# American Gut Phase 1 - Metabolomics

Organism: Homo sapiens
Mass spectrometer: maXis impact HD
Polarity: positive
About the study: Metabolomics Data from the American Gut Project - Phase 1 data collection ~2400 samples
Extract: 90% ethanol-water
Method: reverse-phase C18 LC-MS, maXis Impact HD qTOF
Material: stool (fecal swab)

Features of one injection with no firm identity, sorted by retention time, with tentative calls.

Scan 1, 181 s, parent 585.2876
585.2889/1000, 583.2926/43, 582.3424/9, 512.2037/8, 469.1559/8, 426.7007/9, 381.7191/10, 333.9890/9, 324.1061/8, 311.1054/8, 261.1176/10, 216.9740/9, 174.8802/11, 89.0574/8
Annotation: Tentative composition C24H50KO13+. A better scan would help confirm this.

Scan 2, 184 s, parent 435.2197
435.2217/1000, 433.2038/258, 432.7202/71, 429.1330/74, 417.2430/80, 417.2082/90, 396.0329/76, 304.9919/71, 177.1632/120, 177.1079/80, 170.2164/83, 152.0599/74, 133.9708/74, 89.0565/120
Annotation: Composition C18H36NaO10+; not identified further. This ion alone may not settle the call.

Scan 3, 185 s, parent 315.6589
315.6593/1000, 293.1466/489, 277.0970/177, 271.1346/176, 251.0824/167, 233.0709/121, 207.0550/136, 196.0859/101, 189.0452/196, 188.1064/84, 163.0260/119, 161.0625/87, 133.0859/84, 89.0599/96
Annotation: Low-mass fragments fit 89.0599 C4H9O2+. Often a marker: 89.0599 (polyethylene glycol unit); isomers are possible.

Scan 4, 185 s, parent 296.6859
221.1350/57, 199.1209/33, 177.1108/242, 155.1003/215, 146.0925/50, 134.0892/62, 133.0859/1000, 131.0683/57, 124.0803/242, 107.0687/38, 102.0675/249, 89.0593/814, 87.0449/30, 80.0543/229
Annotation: Low-mass fragments fit 89.0593 C4H9O2+. Often a marker: 89.0593 (polyethylene glycol unit); isomers are possible.

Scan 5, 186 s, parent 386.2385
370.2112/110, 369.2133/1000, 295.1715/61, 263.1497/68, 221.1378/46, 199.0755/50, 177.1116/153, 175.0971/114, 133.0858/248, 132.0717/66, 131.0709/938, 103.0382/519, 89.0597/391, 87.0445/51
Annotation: [M+NH4]+ of C16H32O9; best candidate, uncertain: CCOC(=O)COCCOCCOCCOCCOCCOCCO. Likely class: Carboxylic acids and derivatives. Estimated probability 0.64.
Annotated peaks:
  m/z 87.0445 C4H7O2+
  m/z 89.0597 C4H9O2+
  m/z 103.0382 C4H7O3+
  m/z 131.0709 C6H11O3+
  m/z 133.0858 C6H13O3+
  m/z 175.0971 C8H15O4+
  m/z 177.1116 C8H17O4+
  m/z 199.0755 C13H11O2+
  m/z 221.1378 C10H21O5+
  m/z 369.2133 C16H33O9+ (loss of NH3)
Candidates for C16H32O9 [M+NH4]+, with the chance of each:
  CCOC(=O)COCCOCCOCCOCCOCCOCCO, p=0.64
  something else, p=0.36

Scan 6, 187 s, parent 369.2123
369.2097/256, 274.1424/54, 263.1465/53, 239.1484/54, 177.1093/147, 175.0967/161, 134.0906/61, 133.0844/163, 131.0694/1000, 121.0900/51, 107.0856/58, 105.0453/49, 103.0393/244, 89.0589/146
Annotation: Likely formula C16H32O9 ([M+H]+, ion C16H33O9+). Estimated probability 0.76.
Annotated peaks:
  m/z 89.0589 C4H9O2+
  m/z 103.0393 C4H7O3+
  m/z 107.0856 C8H11+
  m/z 131.0694 C6H11O3+
  m/z 175.0967 C8H15O4+
  m/z 239.1484 C10H23O6+
  m/z 369.2097 C16H33O9+ precursor
Candidates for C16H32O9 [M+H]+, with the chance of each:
  CCOC(=O)COCCOCCOCCOCCOCCOCCO, p=0.14
  COC(=O)CCOCCOCCOCCOCCOCCOCCO, p=0.09
  something else, p=0.77

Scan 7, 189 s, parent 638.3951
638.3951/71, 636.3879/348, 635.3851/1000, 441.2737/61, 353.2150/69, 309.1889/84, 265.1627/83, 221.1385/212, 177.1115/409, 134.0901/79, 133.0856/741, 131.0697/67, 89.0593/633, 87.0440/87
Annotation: Likely formula C27H56O15 ([M+NH4]+, ion C27H60NO15+). Likely class: Organooxygen compounds. Estimated probability 0.89.
Annotated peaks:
  m/z 87.0440 C4H7O2+
  m/z 89.0593 C4H9O2+
  m/z 131.0697 C6H11O3+
  m/z 133.0856 C6H13O3+
  m/z 177.1115 C8H17O4+
  m/z 221.1385 C10H21O5+
  m/z 265.1627 C12H25O6+
  m/z 309.1889 C14H29O7+
Candidates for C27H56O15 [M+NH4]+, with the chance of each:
  OCCOCCOCCOCCOCCOCCOCCOCCOCCOCCOCCOCCOCCOCO (in silico), p=0.06
  OCCOCCOCCOCCOCCOCCOCCOCCOCCOCCOCCOCCOCC(O)CO (in silico), p=0.05
  something else, p=0.89

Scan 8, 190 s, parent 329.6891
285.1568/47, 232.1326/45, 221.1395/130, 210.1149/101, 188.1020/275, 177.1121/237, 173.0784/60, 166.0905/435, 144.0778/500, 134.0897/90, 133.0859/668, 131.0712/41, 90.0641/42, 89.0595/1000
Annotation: Low-mass fragments fit 89.0595 C4H9O2+. Often a marker: 89.0595 (polyethylene glycol unit); isomers are possible.
